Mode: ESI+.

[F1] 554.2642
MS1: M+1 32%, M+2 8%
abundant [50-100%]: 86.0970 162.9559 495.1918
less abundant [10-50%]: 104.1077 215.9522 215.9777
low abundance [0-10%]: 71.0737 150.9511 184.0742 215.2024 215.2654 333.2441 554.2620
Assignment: Tentatively the lipid LPC 18:4 (C26H46NO7P, [M+K]+). Retention 1.8 min.
Assigned peaks: 86.0970 C5H12N+ | 104.1077 C5H14NO+ | 162.9559 C2H5KO4P+ | 333.2441 C21H33O3+ | 495.1918 C23H37KO7P+ loss of C3H9N | 554.2620 C26H46KNO7P+ precursor

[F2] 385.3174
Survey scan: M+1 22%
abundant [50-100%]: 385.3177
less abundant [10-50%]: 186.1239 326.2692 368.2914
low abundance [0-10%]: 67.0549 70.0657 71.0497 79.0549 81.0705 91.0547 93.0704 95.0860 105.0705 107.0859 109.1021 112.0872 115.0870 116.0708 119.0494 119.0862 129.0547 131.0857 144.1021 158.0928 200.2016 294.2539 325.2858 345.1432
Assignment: [M+H]+ of C20H40N4O3; probably Ethyl lauroyl arginate, CCCCCCCCCCCC(=O)NC(CCCN=C(N)N)C(=O)OCC or a near isomer. Class: Carboxylic acids and derivatives. Retention 1.8 min.
Assigned peaks: 67.0549 C5H7+ | 70.0657 C4H8N+ | 71.0497 C4H7O+ | 79.0549 C6H7+ | 81.0705 C6H9+ | 91.0547 C7H7+ | 93.0704 C7H9+ | 95.0860 C7H11+ | 105.0705 C8H9+ | 107.0859 C8H11+ | 109.1021 C8H13+ | 112.0872 C5H10N3+ | 115.0870 C5H11N2O+ | 116.0708 C5H10NO2+ | 119.0494 C8H7O+ | 119.0862 C9H11+ | 129.0547 C6H9O3+ | 131.0857 C10H11+ | 144.1021 C7H14NO2+ | 158.0928 C6H12N3O2+ | 186.1239 C8H16N3O2+ | 200.2016 C12H26NO+ | 294.2539 C17H32N3O+ loss of C3H9NO2 | 325.2858 C19H37N2O2+ loss of CH4N2O | 368.2914 C20H38N3O3+ loss of NH3 | 385.3177 C20H41N4O3+ precursor
Possible structures for C20H40N4O3 [M+H]+ (probability): Ethyl lauroyl arginate, CCCCCCCCCCCC(=O)NC(CCCN=C(N)N)C(=O)OCC (0.74) | none of these (0.26)

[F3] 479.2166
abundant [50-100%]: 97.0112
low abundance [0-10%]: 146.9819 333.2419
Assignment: Ion formula C23H37NaO7P+; adduct and structure open. This ion alone may not settle the call. Much of the strong signal is not assigned to this ion. The spectrum may be mixed. Retention 1.9 min.

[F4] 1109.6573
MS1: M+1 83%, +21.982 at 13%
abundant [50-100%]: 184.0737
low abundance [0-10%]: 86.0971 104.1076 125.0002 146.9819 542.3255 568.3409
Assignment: Tentatively the lipid LPC 20:4 (C28H50NO7P, [2M+Na]+). This ion alone may not settle the call. Retention 2.1 min.
Assigned peaks: 86.0971 C5H12N+ | 104.1076 C5H14NO+

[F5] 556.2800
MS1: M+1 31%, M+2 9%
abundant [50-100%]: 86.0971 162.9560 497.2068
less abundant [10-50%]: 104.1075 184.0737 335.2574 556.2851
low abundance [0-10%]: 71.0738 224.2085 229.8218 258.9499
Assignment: Probably LPC 18:3, C26H48NO7P, as [M+K]+. This ion alone may not settle the call. Retention 2.1 min.
Assigned peaks: 86.0971 C5H12N+ | 104.1075 C5H14NO+ | 162.9560 C2H5KO4P+ | 497.2068 C23H39KO7P+ loss of C3H9N | 556.2851 C26H48KNO7P+ precursor

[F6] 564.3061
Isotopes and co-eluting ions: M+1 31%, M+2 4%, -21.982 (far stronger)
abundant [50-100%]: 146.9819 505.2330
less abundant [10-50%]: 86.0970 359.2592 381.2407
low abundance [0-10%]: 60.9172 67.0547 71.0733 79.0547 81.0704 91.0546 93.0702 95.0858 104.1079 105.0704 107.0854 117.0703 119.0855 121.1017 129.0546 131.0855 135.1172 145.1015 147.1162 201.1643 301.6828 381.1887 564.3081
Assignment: Probably LPC 20:5, C28H48NO7P, as [M+Na]+. Retention 2.0 min.
Assigned peaks: 67.0547 C5H7+ | 86.0970 C5H12N+ | 93.0702 C7H9+ | 104.1079 C5H14NO+ | 129.0546 C6H9O3+ | 146.9819 C2H5NaO4P+ | 359.2592 C23H35O3+ | 505.2330 C25H39NaO7P+ loss of C3H9N | 564.3081 C28H48NNaO7P+ precursor

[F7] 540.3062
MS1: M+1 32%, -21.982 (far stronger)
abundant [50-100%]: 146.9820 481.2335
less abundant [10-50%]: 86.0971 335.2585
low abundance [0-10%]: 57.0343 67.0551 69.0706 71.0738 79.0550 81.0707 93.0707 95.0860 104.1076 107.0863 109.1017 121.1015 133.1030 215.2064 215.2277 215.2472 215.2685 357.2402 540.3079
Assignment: Tentatively the lipid LPC 18:3 (C26H48NO7P, [M+Na]+). Retention 2.1 min.
Assigned peaks: 67.0551 C5H7+ | 81.0707 C6H9+ | 86.0971 C5H12N+ | 95.0860 C7H11+ | 104.1076 C5H14NO+ | 146.9820 C2H5NaO4P+ | 335.2585 C21H35O3+ | 481.2335 C23H39NaO7P+ loss of C3H9N | 540.3079 C26H48NNaO7P+ precursor

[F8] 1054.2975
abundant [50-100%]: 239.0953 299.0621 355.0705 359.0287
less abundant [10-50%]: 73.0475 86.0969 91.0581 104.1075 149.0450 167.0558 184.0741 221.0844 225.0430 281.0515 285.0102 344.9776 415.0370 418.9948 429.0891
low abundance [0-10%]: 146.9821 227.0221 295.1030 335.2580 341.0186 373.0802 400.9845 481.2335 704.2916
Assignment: Fragments with one fitting formula: 104.1075 C5H14NO+, 86.0969 C5H12N+. Possible markers: 104.1075 (choline). Retention 2.0 min.

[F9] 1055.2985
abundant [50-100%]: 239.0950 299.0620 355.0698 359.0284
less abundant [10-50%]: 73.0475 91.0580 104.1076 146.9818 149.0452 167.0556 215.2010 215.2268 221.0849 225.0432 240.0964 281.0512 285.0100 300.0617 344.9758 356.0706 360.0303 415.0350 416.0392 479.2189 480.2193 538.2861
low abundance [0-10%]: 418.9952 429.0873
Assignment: Fragments with one fitting formula: 149.0452 C5H9O5+, 104.1076 C5H14NO+. Retention 1.8 min.

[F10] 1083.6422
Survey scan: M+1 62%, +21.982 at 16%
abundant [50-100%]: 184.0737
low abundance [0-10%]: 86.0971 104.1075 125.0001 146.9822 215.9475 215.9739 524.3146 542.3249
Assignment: Ion formula probably C56H97N2O14P2+. Retention 2.0 min.
Assigned peaks: 86.0971 C5H12N+ | 104.1075 C5H14NO+ | 184.0737 C5H15NO4P+

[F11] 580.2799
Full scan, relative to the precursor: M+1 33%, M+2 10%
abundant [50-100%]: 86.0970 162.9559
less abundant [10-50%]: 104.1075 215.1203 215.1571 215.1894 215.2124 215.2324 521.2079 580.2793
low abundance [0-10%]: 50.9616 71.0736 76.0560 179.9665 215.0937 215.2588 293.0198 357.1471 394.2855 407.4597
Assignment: Tentatively the lipid LPC 20:5 (C28H48NO7P, [M+K]+). Retention 2.0 min.
Assigned peaks: 86.0970 C5H12N+ | 104.1075 C5H14NO+ | 162.9559 C2H5KO4P+ | 521.2079 C25H39KO7P+ loss of C3H9N | 580.2793 C28H48KNO7P+ precursor

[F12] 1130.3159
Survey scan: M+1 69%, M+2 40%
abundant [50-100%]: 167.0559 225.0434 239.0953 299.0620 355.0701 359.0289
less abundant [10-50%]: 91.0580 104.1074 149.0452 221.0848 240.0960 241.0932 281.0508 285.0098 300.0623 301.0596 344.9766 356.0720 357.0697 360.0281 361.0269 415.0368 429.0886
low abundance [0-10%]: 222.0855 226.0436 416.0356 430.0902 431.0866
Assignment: Fragments with one fitting formula: 149.0452 C5H9O5+, 104.1074 C5H14NO+. Possible markers: 104.1074 (choline). Retention 1.8 min.

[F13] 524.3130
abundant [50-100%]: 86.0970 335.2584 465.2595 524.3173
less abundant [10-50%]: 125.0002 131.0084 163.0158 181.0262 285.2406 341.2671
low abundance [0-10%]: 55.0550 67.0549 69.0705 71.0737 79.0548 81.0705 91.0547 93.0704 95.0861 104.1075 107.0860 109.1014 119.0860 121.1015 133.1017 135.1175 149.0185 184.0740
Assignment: Fragments with one fitting formula: 109.1014 C8H13+, 104.1075 C5H14NO+, 95.0861 C7H11+, 93.0704 C7H9+, 86.0970 C5H12N+, 81.0705 C6H9+, 67.0549 C5H7+. The spectrum may be mixed. Retention 1.9 min.

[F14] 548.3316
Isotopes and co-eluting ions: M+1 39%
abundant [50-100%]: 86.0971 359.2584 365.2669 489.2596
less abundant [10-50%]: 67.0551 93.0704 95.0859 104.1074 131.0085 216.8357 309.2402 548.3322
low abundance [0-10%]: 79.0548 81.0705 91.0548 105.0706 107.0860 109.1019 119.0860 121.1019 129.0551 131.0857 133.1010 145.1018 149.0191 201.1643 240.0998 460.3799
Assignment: Precursor loses C3H9N to 489.2596. Fragments with one fitting formula: 145.1018 C11H13+, 133.1010 C10H13+, 131.0857 C10H11+, 129.0551 C6H9O3+, 119.0860 C9H11+, 109.1019 C8H13+, 107.0860 C8H11+, 105.0706 C8H9+, 104.1074 C5H14NO+, 95.0859 C7H11+, 93.0704 C7H9+, 91.0548 C7H7+, 86.0971 C5H12N+, 81.0705 C6H9+, 79.0548 C6H7+, 67.0551 C5H7+. Possible markers: 104.1074 (choline). Retention 1.8 min.

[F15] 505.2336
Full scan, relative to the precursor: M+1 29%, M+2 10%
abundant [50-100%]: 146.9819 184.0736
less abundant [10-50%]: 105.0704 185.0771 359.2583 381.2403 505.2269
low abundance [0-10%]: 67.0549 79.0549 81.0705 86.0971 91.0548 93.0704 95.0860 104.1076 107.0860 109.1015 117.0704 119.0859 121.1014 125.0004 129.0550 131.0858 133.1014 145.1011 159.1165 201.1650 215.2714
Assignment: Fragments with one fitting formula: 105.0704 C8H9+, 93.0704 C7H9+, 86.0971 C5H12N+, 67.0549 C5H7+. Retention 1.8 min.

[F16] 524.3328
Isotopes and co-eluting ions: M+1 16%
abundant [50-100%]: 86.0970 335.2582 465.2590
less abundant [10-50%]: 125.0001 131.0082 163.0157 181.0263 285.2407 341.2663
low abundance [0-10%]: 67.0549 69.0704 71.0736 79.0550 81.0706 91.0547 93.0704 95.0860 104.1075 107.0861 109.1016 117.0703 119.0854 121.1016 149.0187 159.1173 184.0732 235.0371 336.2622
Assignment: Fragments with one fitting formula: 104.1075 C5H14NO+, 95.0860 C7H11+, 93.0704 C7H9+, 86.0970 C5H12N+, 81.0706 C6H9+, 67.0549 C5H7+. Retention 1.9 min.

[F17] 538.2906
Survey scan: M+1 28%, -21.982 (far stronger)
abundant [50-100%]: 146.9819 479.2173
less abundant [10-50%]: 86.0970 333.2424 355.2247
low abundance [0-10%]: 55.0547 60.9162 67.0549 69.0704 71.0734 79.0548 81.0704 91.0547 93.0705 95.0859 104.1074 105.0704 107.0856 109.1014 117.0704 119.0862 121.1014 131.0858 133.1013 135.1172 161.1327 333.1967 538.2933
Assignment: Likely formula C26H46NO7P ([M+Na]+, ion C26H46NNaO7P+). Class: Glycerophospholipids. Retention 1.8 min.
Assigned peaks: 86.0970 C5H12N+ | 104.1074 C5H14NO+ | 146.9819 C2H5NaO4P+ | 479.2173 C23H37NaO7P+ loss of C3H9N | 538.2933 C26H46NNaO7P+ precursor

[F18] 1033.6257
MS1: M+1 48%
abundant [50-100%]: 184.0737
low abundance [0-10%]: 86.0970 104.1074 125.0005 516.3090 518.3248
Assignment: Tentatively the lipid LPC 17:2 (C25H48NO7P, [2M+Na]+). This ion alone may not settle the call. Retention 1.9 min.
Assigned peaks: 86.0970 C5H12N+ | 104.1074 C5H14NO+

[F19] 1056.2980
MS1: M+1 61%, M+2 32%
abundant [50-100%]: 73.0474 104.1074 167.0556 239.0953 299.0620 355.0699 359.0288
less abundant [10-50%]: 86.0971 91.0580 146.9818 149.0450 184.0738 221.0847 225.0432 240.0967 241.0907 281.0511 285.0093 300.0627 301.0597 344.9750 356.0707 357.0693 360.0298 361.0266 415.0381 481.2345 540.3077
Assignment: Fragments with one fitting formula: 104.1074 C5H14NO+, 86.0971 C5H12N+. Possible markers: 104.1074 (choline). Retention 2.0 min.

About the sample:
Source: Danio rerio
MS platform: Thermo Q Exactive HF-X Orbitrap
Sample metadata: method: reversed phase C18, positive/negative switching, lipidomics; time: 4 weeks; genotype: tango2 mutant; material: muscle; chromatography: Reversed phase; ACQUITY UPLC BEH C18 (100 x 2.1mm,1.7um)
Data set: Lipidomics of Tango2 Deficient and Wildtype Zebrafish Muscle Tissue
